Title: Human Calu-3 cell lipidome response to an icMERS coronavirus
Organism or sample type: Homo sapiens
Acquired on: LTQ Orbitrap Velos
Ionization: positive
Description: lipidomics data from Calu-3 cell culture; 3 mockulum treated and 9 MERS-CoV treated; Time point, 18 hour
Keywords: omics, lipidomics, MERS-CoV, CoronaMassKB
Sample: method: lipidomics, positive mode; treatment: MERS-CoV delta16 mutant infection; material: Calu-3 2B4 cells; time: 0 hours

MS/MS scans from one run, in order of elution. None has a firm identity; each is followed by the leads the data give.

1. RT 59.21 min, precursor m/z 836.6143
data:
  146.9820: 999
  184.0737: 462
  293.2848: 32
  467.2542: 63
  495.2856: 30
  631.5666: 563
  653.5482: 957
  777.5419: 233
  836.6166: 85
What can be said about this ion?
Ion C46H88NNaO8P+, likely [M+Na]+ of C46H88NO8P; structure open. Class: Glycerophospholipids. A better scan would help confirm this. (p = 0.82).
Assigned peaks: 146.9820 = C2H5NaO4P+; 467.2542 = C23H41NaO6P+; 777.5419 = C43H79NaO8P+ loss of C3H9N; 836.6166 = C46H88NNaO8P+ (precursor)

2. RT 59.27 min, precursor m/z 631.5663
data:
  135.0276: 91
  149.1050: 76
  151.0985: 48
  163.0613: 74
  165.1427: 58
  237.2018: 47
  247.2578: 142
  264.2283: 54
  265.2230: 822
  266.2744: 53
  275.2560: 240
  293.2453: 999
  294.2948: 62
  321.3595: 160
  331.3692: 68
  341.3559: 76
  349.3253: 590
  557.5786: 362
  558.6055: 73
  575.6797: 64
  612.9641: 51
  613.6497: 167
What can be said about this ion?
Ion formula probably C41H75O4+. A better scan would help confirm this.

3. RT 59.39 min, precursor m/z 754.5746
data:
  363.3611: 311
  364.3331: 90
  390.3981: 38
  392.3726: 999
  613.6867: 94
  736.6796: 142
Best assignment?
Ion formula C43H81NO7P+; adduct and structure open. A better scan would help confirm this. Some main peaks are unassigned, so the spectrum may be mixed.

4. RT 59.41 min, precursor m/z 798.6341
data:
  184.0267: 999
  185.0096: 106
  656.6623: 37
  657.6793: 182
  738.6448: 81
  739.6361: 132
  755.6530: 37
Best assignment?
Ion formula probably C46H89NO7P+. A better scan would help confirm this.

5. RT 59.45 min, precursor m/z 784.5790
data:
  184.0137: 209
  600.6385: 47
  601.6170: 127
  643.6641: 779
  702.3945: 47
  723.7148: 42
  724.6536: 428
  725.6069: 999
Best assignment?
Ion formula probably C42H84NNaO8P+. This ion alone may not settle the call.

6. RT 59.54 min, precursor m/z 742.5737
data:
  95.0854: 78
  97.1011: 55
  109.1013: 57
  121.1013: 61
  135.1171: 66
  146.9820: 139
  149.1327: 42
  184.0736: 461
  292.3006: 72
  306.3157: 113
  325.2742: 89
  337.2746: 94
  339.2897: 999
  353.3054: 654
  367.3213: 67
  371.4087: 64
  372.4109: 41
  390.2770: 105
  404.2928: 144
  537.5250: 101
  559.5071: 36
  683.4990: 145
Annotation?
Ion formula probably C42H81NO7P+.
Assigned peaks: 95.0854 = C7H11+; 97.1011 = C7H13+; 109.1013 = C8H13+; 121.1013 = C9H13+; 135.1171 = C10H15+; 149.1327 = C11H17+; 184.0736 = C5H15NO4P+; 292.3006 = C20H38N+; 306.3157 = C21H40N+; 325.2742 = C20H37O3+; 337.2746 = C21H37O3+; 339.2897 = C21H39O3+; 353.3054 = C22H41O3+; 367.3213 = C23H43O3+; 390.2770 = C20H41NO4P+; 404.2928 = C21H43NO4P+; 537.5250 = C35H69O3+; 683.4990 = C39H72O7P+ loss of C3H9N

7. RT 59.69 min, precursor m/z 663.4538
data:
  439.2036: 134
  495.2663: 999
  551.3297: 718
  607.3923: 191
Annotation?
[M+H]+ of C42H63O4P; probably Tris(2,4-di-tert-butylphenyl)phosphate, CC(C)(C)c1ccc(OP(=O)(Oc2ccc(C(C)(C)C)cc2C(C)(C)C)Oc2ccc(C(C)(C)C)cc2C(C)(C)C)c(C(C)(C)C)c1 or a near isomer. (p = 0.75).
Chance of each structure for C42H63O4P [M+H]+: Tris(2,4-di-tert-butylphenyl)phosphate, CC(C)(C)c1ccc(OP(=O)(Oc2ccc(C(C)(C)C)cc2C(C)(C)C)Oc2ccc(C(C)(C)C)cc2C(C)(C)C)c(C(C)(C)C)c1: 0.40; tris(3,5-ditert-butylphenyl) phosphate, CC(C)(C)c1cc(OP(=O)(Oc2cc(C(C)(C)C)cc(C(C)(C)C)c2)Oc2cc(C(C)(C)C)cc(C(C)(C)C)c2)cc(C(C)(C)C)c1: 0.04; none of these: 0.56
Assigned peaks: 439.2036 = C26H32O4P+; 495.2663 = C30H40O4P+; 551.3297 = C34H48O4P+; 607.3923 = C38H56O4P+ loss of C4H8

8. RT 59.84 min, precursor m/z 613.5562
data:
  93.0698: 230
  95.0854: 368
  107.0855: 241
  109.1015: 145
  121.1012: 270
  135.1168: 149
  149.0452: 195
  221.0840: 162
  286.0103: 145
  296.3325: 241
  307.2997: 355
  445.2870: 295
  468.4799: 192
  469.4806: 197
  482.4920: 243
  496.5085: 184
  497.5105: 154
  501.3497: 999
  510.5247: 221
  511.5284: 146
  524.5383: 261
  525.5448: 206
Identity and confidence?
Low-mass fragments fit 135.1168 C10H15+, 121.1012 C9H13+, 109.1015 C8H13+, 107.0855 C8H11+, 95.0854 C7H11+, 93.0698 C7H9+.

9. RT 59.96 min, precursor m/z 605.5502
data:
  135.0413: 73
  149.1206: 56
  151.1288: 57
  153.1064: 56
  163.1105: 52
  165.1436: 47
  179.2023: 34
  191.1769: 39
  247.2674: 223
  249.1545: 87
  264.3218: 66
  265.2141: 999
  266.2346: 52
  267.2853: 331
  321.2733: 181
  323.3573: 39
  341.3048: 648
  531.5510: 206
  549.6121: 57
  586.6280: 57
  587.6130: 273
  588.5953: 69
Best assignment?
Ion formula probably C39H73O4+.

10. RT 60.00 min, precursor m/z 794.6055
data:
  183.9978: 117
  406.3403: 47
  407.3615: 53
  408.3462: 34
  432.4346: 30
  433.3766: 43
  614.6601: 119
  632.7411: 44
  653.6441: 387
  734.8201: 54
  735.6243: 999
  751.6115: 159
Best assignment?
Ion formula probably C46H85NO7P+. Some main peaks are unassigned, so the spectrum may be mixed.

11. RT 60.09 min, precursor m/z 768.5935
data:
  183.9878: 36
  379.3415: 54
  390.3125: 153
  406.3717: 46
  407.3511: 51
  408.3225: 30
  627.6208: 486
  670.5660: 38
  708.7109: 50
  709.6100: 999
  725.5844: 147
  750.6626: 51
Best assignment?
Ion formula probably C44H83NO7P+. A better scan would help confirm this. Some main peaks are unassigned, so the spectrum may be mixed.

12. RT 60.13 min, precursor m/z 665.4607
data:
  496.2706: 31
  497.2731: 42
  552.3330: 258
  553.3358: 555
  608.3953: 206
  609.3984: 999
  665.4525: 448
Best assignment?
Ranked ion formulas (unconfirmed): C36H66NaO9+ (score 0.20, explains 61%). Losses from the precursor: C4H8 to 609.3984.

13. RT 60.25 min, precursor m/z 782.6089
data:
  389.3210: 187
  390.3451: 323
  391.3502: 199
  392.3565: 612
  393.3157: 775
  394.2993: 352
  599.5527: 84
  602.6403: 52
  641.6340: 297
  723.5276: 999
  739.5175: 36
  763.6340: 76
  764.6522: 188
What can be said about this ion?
Ion formula probably C45H85NO7P+. A better scan would help confirm this. (p = 0.70).
Assigned peaks: 389.3210 = C29H41+; 393.3157 = C28H41O+; 599.5527 = C37H76O3P+

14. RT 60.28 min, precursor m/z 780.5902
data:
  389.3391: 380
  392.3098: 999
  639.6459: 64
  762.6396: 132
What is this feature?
Probably PE 40:3, C45H84NO8P, as [M+H-H2O]+. A better scan would help confirm this. (p = 0.74)

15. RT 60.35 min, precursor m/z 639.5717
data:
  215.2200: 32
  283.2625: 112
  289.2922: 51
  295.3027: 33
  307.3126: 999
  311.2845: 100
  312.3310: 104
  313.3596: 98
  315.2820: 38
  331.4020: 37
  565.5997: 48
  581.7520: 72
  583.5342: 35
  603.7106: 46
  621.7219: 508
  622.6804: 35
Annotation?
Ion formula probably C43H75O3+. A better scan would help confirm this. Some main peaks are unassigned, so the spectrum may be mixed.
